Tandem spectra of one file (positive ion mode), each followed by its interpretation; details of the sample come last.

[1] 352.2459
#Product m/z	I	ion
80.9476	19
81.0186	100	CH5O4+
90.9770	21
94.0262	20	C3H5NNaO+
95.0323	5
108.0428	7	C4H7NNaO+
109.0510	6
122.0581	7	C5H9NNaO+
136.0734	4	C6H11NNaO+
150.0890	13	C7H13NNaO+
156.9545	4
158.9647	9
164.1045	4
165.1138	18
194.1154	58	C9H17NNaO2+ (C9H18O2 lost)
195.1188	6
210.1106	8	C9H17NNaO3+ (C9H18O lost)
216.9212	3
Call: C18H35NNaO4+; most likely C18H35NO4 as [M+Na]+. No structure assigned. Confidence 0.74. RT = 1378 s.
Candidates for C18H35NO4 [M+Na]+, with the chance of each: CCCCCCCCC1OOC(CCCCCCCC(N)=O)O1 (in silico): 0.19; other: 0.81

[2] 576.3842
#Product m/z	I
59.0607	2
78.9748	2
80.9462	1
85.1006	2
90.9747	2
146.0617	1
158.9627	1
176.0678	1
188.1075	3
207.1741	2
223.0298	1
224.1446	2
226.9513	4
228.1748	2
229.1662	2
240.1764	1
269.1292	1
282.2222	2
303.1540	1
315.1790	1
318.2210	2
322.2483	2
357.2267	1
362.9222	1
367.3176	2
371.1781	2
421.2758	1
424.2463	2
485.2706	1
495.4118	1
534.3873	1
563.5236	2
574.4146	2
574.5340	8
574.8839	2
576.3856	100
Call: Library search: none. No formula scored well. Fragments with one fitting formula: 85.1006 C6H13+, 59.0607 C2H7N2+. RT = 1380 s

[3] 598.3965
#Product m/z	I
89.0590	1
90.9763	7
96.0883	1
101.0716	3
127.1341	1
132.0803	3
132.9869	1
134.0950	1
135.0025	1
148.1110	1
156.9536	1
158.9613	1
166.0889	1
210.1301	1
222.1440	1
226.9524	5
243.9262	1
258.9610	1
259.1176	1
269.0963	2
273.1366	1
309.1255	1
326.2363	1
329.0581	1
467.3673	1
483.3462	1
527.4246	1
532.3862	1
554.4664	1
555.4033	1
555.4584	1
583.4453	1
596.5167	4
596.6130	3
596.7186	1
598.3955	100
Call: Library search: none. No formula scored well. Fragments with one fitting formula: 132.0803 C9H10N+, 101.0716 C4H9N2O+. RT = 1386 s

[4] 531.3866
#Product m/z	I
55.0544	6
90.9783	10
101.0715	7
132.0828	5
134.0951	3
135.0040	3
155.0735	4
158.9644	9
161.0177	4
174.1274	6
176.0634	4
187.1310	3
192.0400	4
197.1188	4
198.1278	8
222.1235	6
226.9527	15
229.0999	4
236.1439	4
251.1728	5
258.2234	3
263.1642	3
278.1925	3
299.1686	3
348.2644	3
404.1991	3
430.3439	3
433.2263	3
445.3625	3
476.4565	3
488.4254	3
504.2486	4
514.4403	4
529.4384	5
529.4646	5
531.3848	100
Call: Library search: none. No formula scored well. Fragments with one fitting formula: 174.1274 C12H16N+, 101.0715 C4H9N2O+, 55.0544 C4H7+. RT = 1387 s

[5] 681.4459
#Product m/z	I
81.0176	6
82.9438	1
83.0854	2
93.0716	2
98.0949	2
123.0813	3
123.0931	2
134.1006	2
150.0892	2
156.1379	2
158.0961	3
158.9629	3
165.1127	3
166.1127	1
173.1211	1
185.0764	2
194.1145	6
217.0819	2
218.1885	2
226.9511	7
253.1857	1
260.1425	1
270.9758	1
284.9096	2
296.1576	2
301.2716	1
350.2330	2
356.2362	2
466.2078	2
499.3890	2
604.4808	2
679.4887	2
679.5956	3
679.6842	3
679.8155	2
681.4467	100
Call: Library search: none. No formula scored well. Fragments with one fitting formula: 158.0961 C11H12N+, 83.0854 C6H11+. RT = 1392 s

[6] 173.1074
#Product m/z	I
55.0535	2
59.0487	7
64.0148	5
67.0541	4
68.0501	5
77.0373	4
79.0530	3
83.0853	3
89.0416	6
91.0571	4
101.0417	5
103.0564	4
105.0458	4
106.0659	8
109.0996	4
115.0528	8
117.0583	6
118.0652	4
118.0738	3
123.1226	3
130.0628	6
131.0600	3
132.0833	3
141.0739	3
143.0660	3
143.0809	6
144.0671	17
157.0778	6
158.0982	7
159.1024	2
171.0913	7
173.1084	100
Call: Best ion formula, uncertain: C11H13N2+. RT = 1399 s

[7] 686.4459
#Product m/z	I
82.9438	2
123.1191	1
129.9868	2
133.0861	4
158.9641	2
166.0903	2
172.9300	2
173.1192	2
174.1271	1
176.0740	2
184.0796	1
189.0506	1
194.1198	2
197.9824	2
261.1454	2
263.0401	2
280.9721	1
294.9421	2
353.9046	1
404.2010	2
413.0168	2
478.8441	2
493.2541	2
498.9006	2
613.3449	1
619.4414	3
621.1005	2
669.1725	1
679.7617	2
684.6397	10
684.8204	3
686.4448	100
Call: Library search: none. No formula scored well. Fragments with one fitting formula: 174.1271 C12H16N+, 133.0861 C6H13O3+. RT = 1416 s

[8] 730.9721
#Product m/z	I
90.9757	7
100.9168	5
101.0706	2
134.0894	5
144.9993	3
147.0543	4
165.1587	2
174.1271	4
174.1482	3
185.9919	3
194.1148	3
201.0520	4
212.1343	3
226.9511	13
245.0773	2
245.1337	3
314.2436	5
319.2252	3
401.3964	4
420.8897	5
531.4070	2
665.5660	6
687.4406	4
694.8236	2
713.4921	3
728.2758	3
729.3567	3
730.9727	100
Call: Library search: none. No formula scored well. Fragments with one fitting formula: 174.1271 C12H16N+, 101.0706 C4H9N2O+. RT = 1437 s

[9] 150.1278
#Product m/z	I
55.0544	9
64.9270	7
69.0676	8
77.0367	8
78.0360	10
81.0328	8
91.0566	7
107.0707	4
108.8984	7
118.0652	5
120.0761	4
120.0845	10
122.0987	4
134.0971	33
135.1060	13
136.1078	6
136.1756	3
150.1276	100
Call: Ion formula C10H16N+; adduct and structure open. RT = 1441 s

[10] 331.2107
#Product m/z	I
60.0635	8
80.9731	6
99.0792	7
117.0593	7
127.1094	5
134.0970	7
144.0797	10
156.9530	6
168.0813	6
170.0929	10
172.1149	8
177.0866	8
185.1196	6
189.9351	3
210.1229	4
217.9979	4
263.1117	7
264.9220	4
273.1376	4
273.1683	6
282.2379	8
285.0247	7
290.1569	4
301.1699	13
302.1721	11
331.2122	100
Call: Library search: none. No formula scored well. Fragments with one fitting formula: 134.0970 C9H12N+. RT = 1452 s

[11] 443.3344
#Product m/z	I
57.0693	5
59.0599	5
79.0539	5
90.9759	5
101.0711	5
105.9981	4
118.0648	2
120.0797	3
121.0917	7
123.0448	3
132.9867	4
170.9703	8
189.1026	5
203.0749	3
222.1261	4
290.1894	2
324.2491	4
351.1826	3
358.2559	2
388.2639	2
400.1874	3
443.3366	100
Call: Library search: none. No formula scored well. Fragments with one fitting formula: 118.0648 C8H8N+, 101.0711 C4H9N2O+, 79.0539 C6H7+, 59.0599 C2H7N2+, 57.0693 C4H9+. RT = 1488 s

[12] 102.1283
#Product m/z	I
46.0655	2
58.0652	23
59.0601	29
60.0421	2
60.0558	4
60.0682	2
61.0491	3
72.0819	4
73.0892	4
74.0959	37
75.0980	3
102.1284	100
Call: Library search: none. No formula scored well. Losses from the precursor: C2H4 to 74.0959. Fragments with one fitting formula: 74.0959 C4H12N+, 58.0652 C3H8N+, 46.0655 C2H8N+. RT = 1500 s

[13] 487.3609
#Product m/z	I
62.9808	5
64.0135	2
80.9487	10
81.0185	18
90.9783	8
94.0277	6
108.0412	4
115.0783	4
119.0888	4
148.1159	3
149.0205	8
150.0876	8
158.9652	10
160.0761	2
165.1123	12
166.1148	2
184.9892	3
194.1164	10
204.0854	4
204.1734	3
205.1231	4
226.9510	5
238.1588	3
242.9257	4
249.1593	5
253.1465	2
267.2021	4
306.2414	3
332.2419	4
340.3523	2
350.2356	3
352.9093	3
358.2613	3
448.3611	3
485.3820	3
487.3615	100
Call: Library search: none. No formula scored well. Fragments with one fitting formula: 165.1123 C7H17O4+. RT = 1514 s

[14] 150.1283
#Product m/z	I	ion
55.0534	8	C4H7+ (C6H9N lost)
64.9270	4
66.0449	3
77.0404	11
79.0543	23	C6H7+ (C4H9N lost)
91.0553	12
93.0712	10
94.0663	6
95.0509	13
106.0657	21	C7H8N+ (C3H8 lost)
107.0760	10
108.8996	6
118.0622	6
120.0851	6
122.0973	16	C8H12N+ (C2H4 lost)
134.0962	50	C9H12N+ (CH4 lost)
135.1020	8
135.1120	9
136.1096	6
150.1284	100	precursor
Call: Ion formula C10H16N+; adduct and structure open. This scan alone may not settle the call. Confidence 0.98. RT = 1525 s

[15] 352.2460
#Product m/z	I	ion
67.0029	4
80.9478	4
81.0181	100	CH5O4+
82.0214	4
90.9773	6
94.0275	27
95.0312	4
108.0437	10	C6H6NO+
109.0495	4
122.0574	8	C5H9NNaO+
123.0443	5	C7H7O2+
123.0585	4
136.0739	9	C6H11NNaO+
136.0838	3
137.0833	5
140.0171	4
150.0891	24	C7H13NNaO+
151.0919	6
151.1006	5
165.1154	7
166.0397	4
166.1171	5
192.1024	3
193.0818	9
193.1032	5
194.1162	55
195.0973	6
195.1201	16
196.9775	4
210.1091	14
222.1492	3
223.1565	4
238.1031	5
251.1283	3
274.9812	5
283.1126	3
Call: C18H35NNaO4+; most likely C18H35NO4 as [M+Na]+. No structure assigned. This scan alone may not settle the call. Confidence 0.71. RT = 1547 s.
Candidates for C18H35NO4 [M+Na]+, with the chance of each: CCCCCCCCC1OOC(CCCCCCCC(N)=O)O1 (in silico): 0.11; other: 0.89

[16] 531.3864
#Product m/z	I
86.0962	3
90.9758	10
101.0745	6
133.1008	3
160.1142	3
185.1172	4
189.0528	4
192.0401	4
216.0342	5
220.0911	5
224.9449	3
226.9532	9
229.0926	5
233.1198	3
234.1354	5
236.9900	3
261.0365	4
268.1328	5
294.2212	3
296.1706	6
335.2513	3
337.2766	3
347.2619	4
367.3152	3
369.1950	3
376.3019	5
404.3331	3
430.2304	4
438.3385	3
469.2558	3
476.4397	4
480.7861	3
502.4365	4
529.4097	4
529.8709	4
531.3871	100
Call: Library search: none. No formula scored well. Fragments with one fitting formula: 133.1008 C10H13+, 86.0962 C5H12N+. RT = 1548 s

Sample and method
Organism: Pseudomonas aeruginosa
Mass spectrometer: timsTOF Pro
Material: bacterial cell pellet
Method: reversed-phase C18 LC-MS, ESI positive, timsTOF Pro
Strain: isolate MHH17546
Time: grown to OD600 about 2
Medium: LB medium
Extract: methanol
Title: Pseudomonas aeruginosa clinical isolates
Tags: Pseudomonas aeruginosa
